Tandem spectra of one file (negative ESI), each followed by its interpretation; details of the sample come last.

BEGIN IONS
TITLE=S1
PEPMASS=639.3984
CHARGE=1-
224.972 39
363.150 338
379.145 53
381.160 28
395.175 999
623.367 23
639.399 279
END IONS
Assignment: Candidate ion formulas, none certain: C32H63O8S2- (score 0.31, explains 76%). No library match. Elutes at 16.2 min. CE 40.

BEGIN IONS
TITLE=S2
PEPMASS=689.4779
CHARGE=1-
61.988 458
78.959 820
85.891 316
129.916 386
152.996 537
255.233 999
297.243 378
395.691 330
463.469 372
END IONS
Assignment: Ion formula probably C37H70O9P-. Elutes at 16.5 min. CE 40.

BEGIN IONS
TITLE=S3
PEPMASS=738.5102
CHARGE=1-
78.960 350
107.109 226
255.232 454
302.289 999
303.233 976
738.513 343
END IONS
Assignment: Ion formula C41H73NO8P-; adduct and structure open. Elutes at 16.5 min. CE 40.

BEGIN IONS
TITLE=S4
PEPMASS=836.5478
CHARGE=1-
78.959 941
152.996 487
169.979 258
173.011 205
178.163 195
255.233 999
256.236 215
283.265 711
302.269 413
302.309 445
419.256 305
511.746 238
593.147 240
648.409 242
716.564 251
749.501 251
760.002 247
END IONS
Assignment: Probably PS 40:5, C46H80NO10P, as [M-H]-. This scan alone may not settle the call. Elutes at 16.6 min. CE 40.
Peaks:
- 78.959 = O3P-
- 152.996 = C3H6O5P-
- 255.233 = C16H31O2-
- 283.265 = C18H35O2-

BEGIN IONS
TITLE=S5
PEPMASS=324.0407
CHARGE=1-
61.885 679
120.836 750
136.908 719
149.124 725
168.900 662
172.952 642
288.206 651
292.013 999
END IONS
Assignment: Reads as inorganic or metal-containing ion. Elutes at 16.7 min. CE 40.

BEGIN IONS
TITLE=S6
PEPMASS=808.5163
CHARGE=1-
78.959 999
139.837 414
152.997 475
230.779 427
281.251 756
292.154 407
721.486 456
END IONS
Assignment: Ion formula probably C44H75NO10P-. Elutes at 16.8 min. CE 40.

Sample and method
Source: Mus musculus
MS platform: Thermo Q Exactive HF hybrid Orbitrap
This injection: material: anterior cingulate cortex; genotype: wild type; strain: FVB129 (wild-type control for FMR1); sample source: Anterior Cingulate Cortex; treatment: WT; chromatography: Reversed phase; Thermo Hypersil GOLD aQ (100 x 2.1mm,1.9um)
Dataset: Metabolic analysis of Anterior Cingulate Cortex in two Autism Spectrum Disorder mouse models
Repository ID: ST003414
